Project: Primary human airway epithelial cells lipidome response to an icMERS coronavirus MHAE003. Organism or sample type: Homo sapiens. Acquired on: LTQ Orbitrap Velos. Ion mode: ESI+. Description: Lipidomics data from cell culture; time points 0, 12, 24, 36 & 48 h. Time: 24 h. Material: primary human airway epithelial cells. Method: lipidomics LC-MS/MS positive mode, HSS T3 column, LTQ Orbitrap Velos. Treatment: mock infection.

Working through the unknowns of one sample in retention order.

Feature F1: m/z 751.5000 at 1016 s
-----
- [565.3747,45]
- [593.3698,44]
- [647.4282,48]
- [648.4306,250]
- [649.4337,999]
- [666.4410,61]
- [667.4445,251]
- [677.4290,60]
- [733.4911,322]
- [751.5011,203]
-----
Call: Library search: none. Ranked ion formulas (unconfirmed): C41H72N2O8P+, score 0.44; C43H67N4O7+, score 0.19. Precursor loses H2O to 733.4911.

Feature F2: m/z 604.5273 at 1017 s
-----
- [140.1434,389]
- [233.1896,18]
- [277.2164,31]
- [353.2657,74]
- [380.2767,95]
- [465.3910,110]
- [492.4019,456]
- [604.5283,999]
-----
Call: Reads as inorganic or metal-containing ion. A better scan would help confirm this.

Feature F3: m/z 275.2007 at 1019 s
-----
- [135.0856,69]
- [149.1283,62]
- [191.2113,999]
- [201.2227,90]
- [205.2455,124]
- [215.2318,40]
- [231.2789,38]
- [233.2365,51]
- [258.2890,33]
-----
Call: Ion formula probably C18H27O2+. A better scan would help confirm this. Much of the strong signal is not assigned to this ion.

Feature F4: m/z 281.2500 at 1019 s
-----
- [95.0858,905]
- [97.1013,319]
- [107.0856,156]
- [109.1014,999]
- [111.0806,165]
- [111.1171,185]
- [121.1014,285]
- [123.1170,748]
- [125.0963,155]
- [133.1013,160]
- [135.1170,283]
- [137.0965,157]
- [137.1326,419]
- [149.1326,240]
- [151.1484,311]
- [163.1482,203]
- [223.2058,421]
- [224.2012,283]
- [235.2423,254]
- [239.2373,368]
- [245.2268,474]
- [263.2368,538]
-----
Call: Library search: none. Formula: undetermined.

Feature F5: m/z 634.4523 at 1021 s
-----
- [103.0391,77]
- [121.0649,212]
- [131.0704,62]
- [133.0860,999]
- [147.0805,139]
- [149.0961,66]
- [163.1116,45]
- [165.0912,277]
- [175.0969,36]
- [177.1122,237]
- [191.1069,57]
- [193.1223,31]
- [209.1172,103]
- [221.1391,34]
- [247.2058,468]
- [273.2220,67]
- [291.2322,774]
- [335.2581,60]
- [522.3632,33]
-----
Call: [M+NH4]+ of C33H60O10; best candidate, uncertain: Nonoxynol-9, CCCCCCCCCc1ccc(OCCOCCOCCOCCOCCOCCOCCOCCOCCO)cc1. Class: Phenol ethers.
Candidates for C33H60O10 [M+NH4]+, with the chance of each: 52% Nonoxynol-9, CCCCCCCCCc1ccc(OCCOCCOCCOCCOCCOCCOCCOCCOCCO)cc1; 7% CCC(C)CCC(CC)c1ccc(OCCOCCOCCOCCOCCOCCOCCOCCOCCO)cc1; 6% CCC(C)CC(C)(CC)c1ccc(OCCOCCOCCOCCOCCOCCOCCOCCOCCO)cc1; 5% CCCCCCC(C)(C)c1ccc(OCCOCCOCCOCCOCCOCCOCCOCCOCCO)cc1; 30% none of these
Peak assignments: 335.2581 C21H35O3+; 291.2322 C19H31O2+; 273.2220 C19H29O+; 247.2058 C17H27O+; 209.1172 C12H17O3+; 191.1069 C12H15O2+; 177.1122 C8H17O4+; 165.0912 C10H13O2+; 163.1116 C11H15O+; 149.0961 C10H13O+; 147.0805 C10H11O+; 133.0860 C6H13O3+; 131.0704 C6H11O3+; 121.0649 C8H9O+; 103.0391 C4H7O3+

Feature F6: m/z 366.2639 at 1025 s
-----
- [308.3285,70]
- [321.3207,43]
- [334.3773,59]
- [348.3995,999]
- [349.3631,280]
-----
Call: Ion formula probably C21H36NO4+. A better scan would help confirm this. Much of the strong signal is not assigned to this ion.

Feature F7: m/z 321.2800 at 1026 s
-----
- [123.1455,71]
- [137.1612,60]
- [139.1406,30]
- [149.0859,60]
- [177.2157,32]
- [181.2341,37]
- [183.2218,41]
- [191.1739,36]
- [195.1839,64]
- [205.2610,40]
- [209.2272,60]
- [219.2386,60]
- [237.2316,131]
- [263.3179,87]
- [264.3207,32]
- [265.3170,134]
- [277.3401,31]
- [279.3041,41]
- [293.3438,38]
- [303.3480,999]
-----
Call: Ion formula probably C21H37O2+. A better scan would help confirm this. Much of the strong signal is not assigned to this ion.

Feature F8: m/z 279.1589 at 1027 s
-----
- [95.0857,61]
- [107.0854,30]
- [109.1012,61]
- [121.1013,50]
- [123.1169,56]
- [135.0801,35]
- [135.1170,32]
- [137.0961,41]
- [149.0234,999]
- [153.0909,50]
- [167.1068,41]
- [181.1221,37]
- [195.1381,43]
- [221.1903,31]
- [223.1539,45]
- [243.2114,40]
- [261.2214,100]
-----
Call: Likely formula C16H22O4 ([M+H]+, ion C16H23O4+). Class: Benzene and substituted derivatives.
Candidates for C16H22O4 [M+H]+, with the chance of each: 30% Dibutyl phthalate, CCCCOC(=O)c1ccccc1C(=O)OCCCC; 7% Diisobutyl phthalate, CC(C)COC(=O)c1ccccc1C(=O)OCC(C)C; 5% MEHP, CCCCC(CC)COC(=O)c1ccccc1C(=O)O; 58% none of these
Peak assignments: 195.1381 C12H19O2+ (C4H4O2 lost); 167.1068 C10H15O2+ (C6H8O2 lost); 153.0909 C9H13O2+ (C7H10O2 lost); 149.0234 C8H5O3+ (C8H18O lost); 137.0961 C9H13O+ (C7H10O3 lost); 123.1169 C9H15+ (C7H8O4 lost); 121.1013 C9H13+ (C7H10O4 lost); 109.1012 C8H13+ (C8H10O4 lost); 95.0857 C7H11+ (C9H12O4 lost)

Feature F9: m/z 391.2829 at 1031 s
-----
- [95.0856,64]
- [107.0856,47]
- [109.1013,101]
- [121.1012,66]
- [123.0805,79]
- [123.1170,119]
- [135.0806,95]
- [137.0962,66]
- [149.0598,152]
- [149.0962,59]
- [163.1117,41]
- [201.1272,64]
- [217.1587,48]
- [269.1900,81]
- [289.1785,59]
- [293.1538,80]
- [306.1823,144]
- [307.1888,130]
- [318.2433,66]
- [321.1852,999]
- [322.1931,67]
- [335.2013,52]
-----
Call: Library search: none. Formula: undetermined. Low-mass fragments fit 123.1170 C9H15+, 121.1012 C9H13+, 109.1013 C8H13+, 95.0856 C7H11+.

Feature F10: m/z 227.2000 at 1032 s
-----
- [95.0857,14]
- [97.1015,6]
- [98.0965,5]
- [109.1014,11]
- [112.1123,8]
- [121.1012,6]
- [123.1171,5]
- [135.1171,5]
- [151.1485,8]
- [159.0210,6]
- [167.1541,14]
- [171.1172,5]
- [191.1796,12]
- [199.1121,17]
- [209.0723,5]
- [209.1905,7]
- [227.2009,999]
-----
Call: Likely formula C14H26O2 ([M+H]+, ion C14H27O2+).
Peak assignments: 227.2009 C14H27O2+ precursor; 209.1905 C14H25O+ (H2O lost); 191.1796 C14H23+ (2 H2O lost); 151.1485 C11H19+ (C3H8O2 lost); 123.1171 C9H15+ (C5H12O2 lost); 121.1012 C9H13+ (C5H14O2 lost); 109.1014 C8H13+ (C6H14O2 lost); 97.1015 C7H13+ (C7H14O2 lost); 95.0857 C7H11+ (C7H16O2 lost)

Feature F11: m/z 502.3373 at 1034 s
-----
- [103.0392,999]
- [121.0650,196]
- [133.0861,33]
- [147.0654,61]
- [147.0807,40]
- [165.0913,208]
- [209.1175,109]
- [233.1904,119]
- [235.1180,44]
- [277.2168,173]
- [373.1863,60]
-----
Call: [M+NH4]+ of C26H44O8; best candidate, uncertain: CC(C)(C)CC(C)(C)c1ccc(OCCOCCOCCOCCOCCOCC(=O)O)cc1.
Candidates for C26H44O8 [M+NH4]+, with the chance of each: 68% CC(C)(C)CC(C)(C)c1ccc(OCCOCCOCCOCCOCCOCC(=O)O)cc1; 5% CCCCCC(C)(C)c1ccc(OCCOCCOCCOCCOCCOCC(=O)O)cc1; 4% CCCCCCCCc1ccc(OCCOCCOCCOCCOCCOCC(=O)O)cc1; 23% none of these
Peak assignments: 373.1863 C18H29O8+ (C8H19N lost); 277.2168 C18H29O2+; 235.1180 C10H19O6+; 233.1904 C16H25O+; 209.1175 C12H17O3+; 165.0913 C10H13O2+; 147.0807 C10H11O+; 147.0654 C6H11O4+; 121.0650 C8H9O+; 103.0392 C4H7O3+

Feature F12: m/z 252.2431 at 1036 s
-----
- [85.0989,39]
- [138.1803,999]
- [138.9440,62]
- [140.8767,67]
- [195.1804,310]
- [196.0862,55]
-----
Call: Ion formula C15H30N3+; adduct and structure open. A better scan would help confirm this. Much of the strong signal is not assigned to this ion.

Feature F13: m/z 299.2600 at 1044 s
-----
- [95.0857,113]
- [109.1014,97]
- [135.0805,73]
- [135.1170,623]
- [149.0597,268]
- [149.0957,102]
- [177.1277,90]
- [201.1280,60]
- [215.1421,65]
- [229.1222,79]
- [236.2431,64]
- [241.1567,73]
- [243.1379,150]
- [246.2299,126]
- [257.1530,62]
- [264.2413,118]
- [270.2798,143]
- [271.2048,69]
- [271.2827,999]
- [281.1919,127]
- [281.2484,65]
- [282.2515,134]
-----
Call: Ion formula probably C18H35O3+.

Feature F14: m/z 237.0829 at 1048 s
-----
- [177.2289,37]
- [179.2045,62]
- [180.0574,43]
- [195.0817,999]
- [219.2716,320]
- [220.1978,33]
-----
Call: Likely calcium adduct ion: CaC8H21O3S+. A better scan would help confirm this.

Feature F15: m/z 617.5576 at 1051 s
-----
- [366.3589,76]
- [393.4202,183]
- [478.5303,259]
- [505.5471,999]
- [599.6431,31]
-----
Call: Reads as inorganic or metal-containing ion. A better scan would help confirm this.
